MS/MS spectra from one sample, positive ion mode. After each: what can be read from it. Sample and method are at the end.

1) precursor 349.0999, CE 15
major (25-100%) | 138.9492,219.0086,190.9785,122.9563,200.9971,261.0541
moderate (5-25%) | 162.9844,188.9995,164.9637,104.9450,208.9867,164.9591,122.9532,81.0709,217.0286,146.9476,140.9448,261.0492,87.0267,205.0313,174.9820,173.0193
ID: No annotation. tR 21.9 min.

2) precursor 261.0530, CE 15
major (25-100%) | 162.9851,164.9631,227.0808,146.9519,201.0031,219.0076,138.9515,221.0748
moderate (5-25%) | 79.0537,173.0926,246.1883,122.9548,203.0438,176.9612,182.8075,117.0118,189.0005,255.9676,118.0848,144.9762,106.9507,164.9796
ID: Precursor loses C3H6 to 219.0076. tR 22.0 min.

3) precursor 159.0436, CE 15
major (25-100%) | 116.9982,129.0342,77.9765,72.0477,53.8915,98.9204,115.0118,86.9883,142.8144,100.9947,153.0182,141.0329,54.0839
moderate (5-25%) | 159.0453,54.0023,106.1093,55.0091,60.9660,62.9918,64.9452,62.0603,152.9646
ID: Precursor loses H2O to 141.0329. tR 22.1 min.

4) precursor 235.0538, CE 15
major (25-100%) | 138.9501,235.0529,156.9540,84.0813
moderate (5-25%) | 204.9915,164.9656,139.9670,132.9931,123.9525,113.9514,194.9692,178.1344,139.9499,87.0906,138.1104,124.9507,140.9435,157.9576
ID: Not annotated. tR 22.1 min.

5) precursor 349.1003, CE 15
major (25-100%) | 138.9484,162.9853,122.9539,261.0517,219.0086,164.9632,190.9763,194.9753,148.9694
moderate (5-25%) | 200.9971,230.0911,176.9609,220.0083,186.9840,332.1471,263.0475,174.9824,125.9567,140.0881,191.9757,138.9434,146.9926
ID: Unassigned. tR 22.1 min.

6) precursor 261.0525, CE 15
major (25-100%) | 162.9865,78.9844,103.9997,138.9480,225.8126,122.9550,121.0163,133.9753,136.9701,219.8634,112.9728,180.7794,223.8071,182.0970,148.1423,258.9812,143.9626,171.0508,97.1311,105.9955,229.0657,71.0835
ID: Unassigned. tR 22.2 min.

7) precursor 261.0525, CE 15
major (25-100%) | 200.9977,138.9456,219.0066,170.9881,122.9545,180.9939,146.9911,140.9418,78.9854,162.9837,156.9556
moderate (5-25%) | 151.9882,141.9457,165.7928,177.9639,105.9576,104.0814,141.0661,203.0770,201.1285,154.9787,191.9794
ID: Precursor loses C3H6 to 219.0066. tR 22.2 min.

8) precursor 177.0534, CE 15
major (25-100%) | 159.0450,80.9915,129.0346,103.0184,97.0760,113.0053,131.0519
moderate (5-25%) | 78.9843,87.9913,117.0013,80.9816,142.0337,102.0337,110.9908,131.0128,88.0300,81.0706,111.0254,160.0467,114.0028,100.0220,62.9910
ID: Precursor loses C2H6O to 131.0128. tR 22.3 min.

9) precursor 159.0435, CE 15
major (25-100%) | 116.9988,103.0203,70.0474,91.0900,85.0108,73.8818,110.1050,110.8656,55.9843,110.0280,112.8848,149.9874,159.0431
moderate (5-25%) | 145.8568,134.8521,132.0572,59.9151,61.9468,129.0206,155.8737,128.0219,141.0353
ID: Not annotated. tR 22.3 min.

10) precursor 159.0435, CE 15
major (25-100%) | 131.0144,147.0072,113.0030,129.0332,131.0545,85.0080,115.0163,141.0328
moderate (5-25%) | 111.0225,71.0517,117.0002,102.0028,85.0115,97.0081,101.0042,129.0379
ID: Precursor loses H2O to 141.0328, CH2O to 129.0332. tR 22.3 min.

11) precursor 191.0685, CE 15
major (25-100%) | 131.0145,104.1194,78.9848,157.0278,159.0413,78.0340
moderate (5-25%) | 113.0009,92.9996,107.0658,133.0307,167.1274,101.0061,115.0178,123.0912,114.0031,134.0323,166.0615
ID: Precursor loses CH4O to 159.0413. tR 22.3 min.

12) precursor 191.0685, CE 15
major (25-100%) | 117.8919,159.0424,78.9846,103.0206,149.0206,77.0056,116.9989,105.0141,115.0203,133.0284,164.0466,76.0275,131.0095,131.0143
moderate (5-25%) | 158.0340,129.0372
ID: Precursor loses CH4O to 159.0424, C3H6 to 149.0206. tR 22.3 min.

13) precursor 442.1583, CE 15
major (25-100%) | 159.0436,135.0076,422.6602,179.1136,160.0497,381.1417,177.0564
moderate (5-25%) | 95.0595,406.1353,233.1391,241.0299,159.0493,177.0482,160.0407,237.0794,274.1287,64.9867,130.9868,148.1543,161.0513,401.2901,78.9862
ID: Precursor loses 2 H2O to 406.1353. tR 22.4 min.

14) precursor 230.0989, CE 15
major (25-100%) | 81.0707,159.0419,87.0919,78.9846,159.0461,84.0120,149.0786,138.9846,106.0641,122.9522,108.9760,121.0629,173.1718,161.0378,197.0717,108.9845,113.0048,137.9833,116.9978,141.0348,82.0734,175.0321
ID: Unknown. tR 22.4 min.

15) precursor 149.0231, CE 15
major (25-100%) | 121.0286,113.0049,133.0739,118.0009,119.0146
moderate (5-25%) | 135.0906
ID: Ion formula probably C8H5O3+. tR 22.5 min.

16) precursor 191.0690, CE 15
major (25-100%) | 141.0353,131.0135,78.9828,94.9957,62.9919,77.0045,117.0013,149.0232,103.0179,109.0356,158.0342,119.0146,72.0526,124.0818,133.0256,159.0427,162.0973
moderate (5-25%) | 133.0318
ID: Precursor loses CH4O to 159.0427, C3H6 to 149.0232. tR 22.6 min.

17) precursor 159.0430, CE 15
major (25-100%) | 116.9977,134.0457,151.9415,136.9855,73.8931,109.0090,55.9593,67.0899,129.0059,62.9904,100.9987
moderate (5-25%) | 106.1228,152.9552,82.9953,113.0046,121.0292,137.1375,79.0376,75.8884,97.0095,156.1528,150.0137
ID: Unknown. tR 22.6 min.

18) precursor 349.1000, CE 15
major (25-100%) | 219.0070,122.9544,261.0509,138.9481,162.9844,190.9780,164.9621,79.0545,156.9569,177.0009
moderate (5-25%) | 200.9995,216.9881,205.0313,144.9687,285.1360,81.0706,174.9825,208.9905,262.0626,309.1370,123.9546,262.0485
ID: Not annotated. tR 22.6 min.

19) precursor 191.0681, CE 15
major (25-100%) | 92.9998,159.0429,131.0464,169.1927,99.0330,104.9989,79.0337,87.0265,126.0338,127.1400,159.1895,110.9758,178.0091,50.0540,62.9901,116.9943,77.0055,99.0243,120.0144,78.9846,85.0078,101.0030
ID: Precursor loses CH4O to 159.0429, C2H4O2 to 131.0464. tR 22.7 min.

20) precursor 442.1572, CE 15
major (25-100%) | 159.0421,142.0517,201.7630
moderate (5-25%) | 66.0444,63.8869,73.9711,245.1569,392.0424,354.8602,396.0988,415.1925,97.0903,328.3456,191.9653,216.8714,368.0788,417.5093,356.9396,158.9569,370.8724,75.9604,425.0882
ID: Ranked ion formulas (unconfirmed): C21H29KN3O3S+ 0.58. The first would be C21H29N3O3S as [M+K]+. Assuming C21H29KN3O3S+: assigned ions: 396.0988 C20H23KNO3S+, 368.0788 C17H19KN3O2S+, 245.1569 C13H25O2S+, 73.9711 CNOS+. tR 22.8 min.

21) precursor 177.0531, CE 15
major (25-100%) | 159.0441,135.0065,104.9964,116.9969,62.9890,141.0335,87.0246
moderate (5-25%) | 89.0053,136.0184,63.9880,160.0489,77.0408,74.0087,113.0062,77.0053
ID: Ranked ion formulas (unconfirmed): C10H9O3+ 0.87. Precursor loses C3H6 to 135.0065. tR 22.8 min.

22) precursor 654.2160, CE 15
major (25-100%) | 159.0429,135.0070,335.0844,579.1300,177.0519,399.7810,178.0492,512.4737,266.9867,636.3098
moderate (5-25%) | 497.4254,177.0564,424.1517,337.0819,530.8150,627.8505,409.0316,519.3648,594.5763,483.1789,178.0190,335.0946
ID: Ranked ion formulas (unconfirmed): C33H36NO13+ 0.11. tR 22.8 min.

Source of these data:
Instrument: Waters SYNAPT G2-S
